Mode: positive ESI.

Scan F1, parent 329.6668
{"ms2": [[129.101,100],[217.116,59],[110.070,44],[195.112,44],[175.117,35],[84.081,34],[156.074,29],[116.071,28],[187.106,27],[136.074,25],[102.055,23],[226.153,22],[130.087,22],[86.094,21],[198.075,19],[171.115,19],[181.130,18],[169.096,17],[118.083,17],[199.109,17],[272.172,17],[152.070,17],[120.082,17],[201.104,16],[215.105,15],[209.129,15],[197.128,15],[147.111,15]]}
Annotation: By mass alone: 116.071 C5H10NO2+, 110.070 C5H8N3+, 102.055 C4H8NO2+, 84.081 C5H10N+. Eluted at 2.5 min.

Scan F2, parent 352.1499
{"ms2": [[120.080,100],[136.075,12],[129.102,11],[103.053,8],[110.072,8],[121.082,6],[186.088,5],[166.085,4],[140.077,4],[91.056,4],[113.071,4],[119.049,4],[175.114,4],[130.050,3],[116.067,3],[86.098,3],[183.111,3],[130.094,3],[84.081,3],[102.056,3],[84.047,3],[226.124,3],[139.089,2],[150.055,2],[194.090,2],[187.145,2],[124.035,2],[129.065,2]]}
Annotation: Ion C16H22N3O6+, likely [M+H]+ of C16H21N3O6; structure open. This scan alone may not settle the call. Confidence 0.77. Eluted at 2.6 min.
Possible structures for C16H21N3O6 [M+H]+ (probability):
  Glu-Gly-Phe, NC(CCC(=O)O)C(=O)NCC(=O)NC(Cc1ccccc1)C(=O)O, p=15%
  Gly-Glu-Phe, NCC(=O)NC(CCC(=O)O)C(=O)NC(Cc1ccccc1)C(=O)O, p=8%
  Glu-Phe-Gly, NC(CCC(=O)O)C(=O)NC(Cc1ccccc1)C(=O)NCC(=O)O, p=4%
  Phe-Gly-Glu, NC(Cc1ccccc1)C(=O)NCC(=O)NC(CCC(=O)O)C(=O)O, p=3%
  something else, p=70%
Peaks:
  m/z 166.085 C9H12NO2+
  m/z 136.075 C8H10NO+
  m/z 129.102 C6H13N2O+
  m/z 120.080 C8H10N+
  m/z 103.053 C8H7+

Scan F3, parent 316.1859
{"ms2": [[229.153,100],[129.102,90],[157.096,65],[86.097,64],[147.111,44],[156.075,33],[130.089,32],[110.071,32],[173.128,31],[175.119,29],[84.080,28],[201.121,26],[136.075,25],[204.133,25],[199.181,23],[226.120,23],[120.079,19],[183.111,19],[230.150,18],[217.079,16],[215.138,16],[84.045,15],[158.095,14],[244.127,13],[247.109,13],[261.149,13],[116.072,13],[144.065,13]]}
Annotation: Ion C14H26N3O5+, likely [M+H]+ of C14H25N3O5; structure open. Confidence 0.87. Eluted at 2.6 min.
Peaks:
  m/z 244.127 C10H18N3O4+ (C4H8O lost)
  m/z 230.150 C10H20N3O3+ (C4H6O2 lost)
  m/z 229.153 C11H21N2O3+ (C3H5NO2 lost)
  m/z 226.120 C12H18O4+•
  m/z 215.138 C10H19N2O3+
  m/z 204.133 C8H18N3O3+
  m/z 183.111 C9H15N2O2+
  m/z 173.128 C8H17N2O2+
  m/z 157.096 C7H13N2O2+
  m/z 147.111 C6H15N2O2+
  m/z 144.065 C6H10NO3+
  m/z 136.075 C8H10NO+
  m/z 129.102 C6H13N2O+
  m/z 110.071 C5H8N3+
  m/z 86.097 C5H12N+
  m/z 84.080 C5H10N+
  m/z 84.045 C4H6NO+

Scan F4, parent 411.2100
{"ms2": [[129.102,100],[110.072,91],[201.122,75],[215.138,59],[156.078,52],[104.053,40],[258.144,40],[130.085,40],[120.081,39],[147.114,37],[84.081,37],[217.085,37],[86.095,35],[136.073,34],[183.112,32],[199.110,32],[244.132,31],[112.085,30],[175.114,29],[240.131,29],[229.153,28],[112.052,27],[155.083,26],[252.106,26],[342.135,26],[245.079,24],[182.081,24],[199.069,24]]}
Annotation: By mass alone: 129.102 C6H13N2O+, 120.081 C8H10N+, 84.081 C5H10N+. Ranked ion formulas (unconfirmed): C19H28N6NaO3+ 0.34. Eluted at 2.6 min.

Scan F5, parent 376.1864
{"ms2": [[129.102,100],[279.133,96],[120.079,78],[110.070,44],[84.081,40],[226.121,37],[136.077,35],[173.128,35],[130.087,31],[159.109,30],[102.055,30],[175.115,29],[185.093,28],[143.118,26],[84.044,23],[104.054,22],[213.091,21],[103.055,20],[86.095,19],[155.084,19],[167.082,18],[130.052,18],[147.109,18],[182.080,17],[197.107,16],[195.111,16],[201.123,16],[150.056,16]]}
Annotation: By mass alone: 155.084 C12H11+, 143.118 C7H15N2O+, 129.102 C6H13N2O+, 110.070 C5H8N3+, 103.055 C8H7+, 102.055 C4H8NO2+, 86.095 C5H12N+, 84.081 C5H10N+, 84.044 C4H6NO+. Eluted at 2.6 min.

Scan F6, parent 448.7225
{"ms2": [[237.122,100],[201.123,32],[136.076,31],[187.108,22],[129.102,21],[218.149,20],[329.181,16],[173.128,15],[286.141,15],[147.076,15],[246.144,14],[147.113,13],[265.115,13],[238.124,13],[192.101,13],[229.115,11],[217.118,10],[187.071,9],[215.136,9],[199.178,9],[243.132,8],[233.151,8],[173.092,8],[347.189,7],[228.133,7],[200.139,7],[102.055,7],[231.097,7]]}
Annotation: By mass alone: 136.076 C8H10NO+, 102.055 C4H8NO2+. Eluted at 2.6 min.

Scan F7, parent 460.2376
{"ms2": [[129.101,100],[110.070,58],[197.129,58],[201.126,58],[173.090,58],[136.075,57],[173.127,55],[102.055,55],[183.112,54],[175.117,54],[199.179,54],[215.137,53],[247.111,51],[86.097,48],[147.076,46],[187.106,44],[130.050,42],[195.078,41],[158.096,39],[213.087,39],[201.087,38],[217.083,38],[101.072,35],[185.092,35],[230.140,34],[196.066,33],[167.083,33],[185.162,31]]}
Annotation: Ion formula probably C19H34N5O8+. This scan alone may not settle the call. Confidence 0.65. Eluted at 2.7 min.
Peaks:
  m/z 230.140 C12H16N5+
  m/z 217.083 C11H11N3O2+•
  m/z 215.137 C10H19N2O3+
  m/z 213.087 C9H13N2O4+
  m/z 201.126 C14H17O+
  m/z 201.087 C8H13N2O4+
  m/z 199.179 C11H23N2O+
  m/z 197.129 C10H17N2O2+
  m/z 195.078 C12H9N3+•
  m/z 185.092 C8H13N2O3+
  m/z 183.112 C9H15N2O2+
  m/z 158.096 C11H12N+
  m/z 147.076 C5H11N2O3+
  m/z 136.075 C8H10NO+
  m/z 130.050 C5H8NO3+
  m/z 129.101 C6H13N2O+
  m/z 102.055 C4H8NO2+
  m/z 86.097 C5H12N+

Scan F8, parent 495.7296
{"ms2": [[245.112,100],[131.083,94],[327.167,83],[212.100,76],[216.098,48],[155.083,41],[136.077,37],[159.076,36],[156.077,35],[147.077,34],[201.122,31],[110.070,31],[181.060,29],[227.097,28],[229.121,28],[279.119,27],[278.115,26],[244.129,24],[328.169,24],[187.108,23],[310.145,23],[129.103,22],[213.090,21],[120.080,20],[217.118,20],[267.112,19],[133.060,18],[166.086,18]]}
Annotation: By mass alone: 159.076 C6H11N2O3+, 120.080 C8H10N+. Eluted at 2.7 min.

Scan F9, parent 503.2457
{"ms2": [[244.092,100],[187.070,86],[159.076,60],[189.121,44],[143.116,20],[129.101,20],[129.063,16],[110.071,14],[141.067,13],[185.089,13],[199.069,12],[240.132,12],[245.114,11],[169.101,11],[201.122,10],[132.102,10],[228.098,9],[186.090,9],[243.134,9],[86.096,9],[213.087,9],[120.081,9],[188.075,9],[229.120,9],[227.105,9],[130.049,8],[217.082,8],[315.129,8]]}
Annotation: By mass alone: 169.101 C13H13+, 132.102 C6H14NO2+, 130.049 C5H8NO3+, 120.081 C8H10N+, 110.071 C5H8N3+, 86.096 C5H12N+. Eluted at 2.7 min.

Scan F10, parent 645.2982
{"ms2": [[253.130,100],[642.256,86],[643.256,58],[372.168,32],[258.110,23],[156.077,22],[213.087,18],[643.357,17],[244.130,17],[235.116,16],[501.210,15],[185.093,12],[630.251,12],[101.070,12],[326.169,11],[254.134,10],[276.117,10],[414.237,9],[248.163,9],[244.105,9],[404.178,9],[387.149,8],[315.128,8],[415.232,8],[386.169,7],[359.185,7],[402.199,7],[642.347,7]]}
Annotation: By mass alone: 101.070 C4H9N2O+. Eluted at 2.7 min.

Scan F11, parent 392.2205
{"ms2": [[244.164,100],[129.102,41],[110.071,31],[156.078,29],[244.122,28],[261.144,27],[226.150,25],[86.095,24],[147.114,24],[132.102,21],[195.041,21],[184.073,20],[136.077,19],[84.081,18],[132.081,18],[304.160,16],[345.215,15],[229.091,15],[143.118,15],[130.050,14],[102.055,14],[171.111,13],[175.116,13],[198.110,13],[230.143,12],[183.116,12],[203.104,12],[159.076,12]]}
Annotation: By mass alone: 143.118 C7H15N2O+, 132.081 C9H10N+, 130.050 C5H8NO3+, 129.102 C6H13N2O+, 102.055 C4H8NO2+, 86.095 C5H12N+, 84.081 C5H10N+. Ranked ion formulas (unconfirmed): C17H34N3O5S+ 0.10. Eluted at 2.8 min.

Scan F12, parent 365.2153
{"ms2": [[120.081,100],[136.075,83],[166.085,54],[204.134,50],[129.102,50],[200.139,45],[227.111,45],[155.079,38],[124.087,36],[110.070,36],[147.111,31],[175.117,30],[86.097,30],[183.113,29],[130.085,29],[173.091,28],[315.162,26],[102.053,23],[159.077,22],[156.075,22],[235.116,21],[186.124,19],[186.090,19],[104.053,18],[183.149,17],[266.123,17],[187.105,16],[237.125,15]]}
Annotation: By mass alone: 173.091 C7H13N2O3+, 147.111 C6H15N2O2+, 129.102 C6H13N2O+, 120.081 C8H10N+, 86.097 C5H12N+. Eluted at 2.8 min.

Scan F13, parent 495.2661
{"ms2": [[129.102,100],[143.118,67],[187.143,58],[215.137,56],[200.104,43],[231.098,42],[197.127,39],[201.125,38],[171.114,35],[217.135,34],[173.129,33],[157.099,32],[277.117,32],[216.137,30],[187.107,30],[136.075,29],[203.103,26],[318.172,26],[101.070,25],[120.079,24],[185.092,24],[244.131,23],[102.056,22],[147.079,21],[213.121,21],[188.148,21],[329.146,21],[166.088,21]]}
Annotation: By mass alone: 143.118 C7H15N2O+, 129.102 C6H13N2O+, 101.070 C4H9N2O+. Eluted at 2.8 min.

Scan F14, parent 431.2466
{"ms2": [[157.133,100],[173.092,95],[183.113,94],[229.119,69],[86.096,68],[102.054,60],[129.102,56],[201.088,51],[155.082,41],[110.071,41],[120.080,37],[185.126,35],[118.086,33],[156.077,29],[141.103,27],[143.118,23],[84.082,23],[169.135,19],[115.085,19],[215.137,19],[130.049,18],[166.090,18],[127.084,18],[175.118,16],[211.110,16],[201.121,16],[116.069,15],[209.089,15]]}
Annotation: By mass alone: 157.133 C8H17N2O+, 130.049 C5H8NO3+, 120.080 C8H10N+, 118.086 C5H12NO2+, 116.069 C5H10NO2+, 115.085 C5H11N2O+, 102.054 C4H8NO2+, 86.096 C5H12N+. Eluted at 2.8 min.

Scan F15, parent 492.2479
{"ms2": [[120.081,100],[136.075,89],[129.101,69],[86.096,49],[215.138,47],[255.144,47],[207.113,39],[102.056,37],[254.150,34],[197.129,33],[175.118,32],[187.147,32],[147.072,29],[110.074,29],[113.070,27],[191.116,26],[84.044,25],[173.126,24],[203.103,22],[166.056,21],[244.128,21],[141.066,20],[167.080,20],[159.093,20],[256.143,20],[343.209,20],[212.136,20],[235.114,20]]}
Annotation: By mass alone: 120.081 C8H10N+, 113.070 C5H9N2O+, 86.096 C5H12N+, 84.044 C4H6NO+. Eluted at 2.9 min.

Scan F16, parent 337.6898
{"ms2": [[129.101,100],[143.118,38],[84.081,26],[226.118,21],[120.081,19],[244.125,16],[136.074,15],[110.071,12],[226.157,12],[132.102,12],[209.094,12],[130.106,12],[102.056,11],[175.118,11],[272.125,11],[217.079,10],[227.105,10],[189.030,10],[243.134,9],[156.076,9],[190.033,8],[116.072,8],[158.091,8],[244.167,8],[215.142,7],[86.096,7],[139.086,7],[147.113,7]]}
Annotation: By mass alone: 132.102 C6H14NO2+, 120.081 C8H10N+, 86.096 C5H12N+, 84.081 C5H10N+. Eluted at 2.9 min.

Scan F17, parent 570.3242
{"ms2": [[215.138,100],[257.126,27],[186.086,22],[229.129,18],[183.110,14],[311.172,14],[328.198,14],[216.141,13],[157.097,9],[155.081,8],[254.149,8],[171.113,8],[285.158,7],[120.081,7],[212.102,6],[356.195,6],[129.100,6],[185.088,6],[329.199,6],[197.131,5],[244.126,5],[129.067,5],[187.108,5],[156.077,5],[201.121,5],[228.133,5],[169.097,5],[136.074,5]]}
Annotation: Ion C25H44N7O8+, likely [M+H]+ of C25H43N7O8; structure open. Confidence 0.71. Eluted at 2.9 min.
Peaks:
  m/z 328.198 C14H26N5O4+
  m/z 285.158 C17H21N2O2+
  m/z 254.149 C12H20N3O3+
  m/z 244.126 C5H18N5O6+
  m/z 229.129 C9H17N4O3+
  m/z 228.133 C10H18N3O3+
  m/z 215.138 C10H19N2O3+
  m/z 212.102 C9H14N3O3+
  m/z 197.131 C15H17+
  m/z 187.108 C8H15N2O3+
  m/z 186.086 C7H12N3O3+
  m/z 183.110 C7H13N5O+•
  m/z 171.113 C8H15N2O2+
  m/z 169.097 C8H13N2O2+
  m/z 157.097 C7H13N2O2+
  m/z 156.077 C6H10N3O2+
  m/z 155.081 C7H11N2O2+
  m/z 120.081 C8H10N+

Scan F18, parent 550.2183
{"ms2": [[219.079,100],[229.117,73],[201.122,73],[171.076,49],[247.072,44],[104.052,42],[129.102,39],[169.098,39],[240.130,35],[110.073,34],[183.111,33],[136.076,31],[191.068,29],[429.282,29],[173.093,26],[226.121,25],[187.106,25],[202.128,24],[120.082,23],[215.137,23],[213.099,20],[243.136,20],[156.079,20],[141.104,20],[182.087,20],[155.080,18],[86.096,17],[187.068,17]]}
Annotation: By mass alone: 136.076 C8H10NO+, 129.102 C6H13N2O+, 86.096 C5H12N+. Eluted at 2.9 min.

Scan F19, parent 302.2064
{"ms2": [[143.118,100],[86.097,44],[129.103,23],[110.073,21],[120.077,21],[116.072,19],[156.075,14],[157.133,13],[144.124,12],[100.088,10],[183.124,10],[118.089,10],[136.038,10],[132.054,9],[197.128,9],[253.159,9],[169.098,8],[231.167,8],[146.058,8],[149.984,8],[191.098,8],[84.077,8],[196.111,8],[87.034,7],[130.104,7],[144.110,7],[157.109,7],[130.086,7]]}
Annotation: Ion C14H28N3O4+, likely [M+H]+ of C14H27N3O4; structure open. This scan alone may not settle the call. Confidence 0.73. Eluted at 2.9 min.
Possible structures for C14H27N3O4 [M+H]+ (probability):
  Leu-Ala-Val, CC(C)CC(N)C(=O)NC(C)C(=O)NC(C(=O)O)C(C)C, p=27%
  Ile-Ala-Val, CCC(C)C(N)C(=O)NC(C)C(=O)NC(C(=O)O)C(C)C, p=8%
  Ala-Ile-Val, CCC(C)C(NC(=O)C(C)N)C(=O)NC(C(=O)O)C(C)C, p=5%
  something else, p=60%
Peaks:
  m/z 197.128 C10H17N2O2+
  m/z 157.133 C8H17N2O+
  m/z 143.118 C7H15N2O+
  m/z 136.038 C7H6NO2+
  m/z 130.086 C6H12NO2+
  m/z 129.103 C6H13N2O+
  m/z 120.077 C3H10N3O2+

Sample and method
Species: Mus musculus
Instrument: maXis
Preparation in this study: Frozen tissue extracted with methanol-water (7:3), sulfadimethoxine internal standard; reverse phase C18 LC, ESI positive, maXis Impact HD QTOF.
Method: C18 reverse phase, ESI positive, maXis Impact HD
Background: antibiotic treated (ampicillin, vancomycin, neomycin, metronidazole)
Material: duodenum
Treatment: vehicle gavage
Health: healthy
Extract: methanol-water (7:3)
Title: Antibiotic Mice All Tissue
Tags: Antibiotics, Bile Acids, Mice tissue
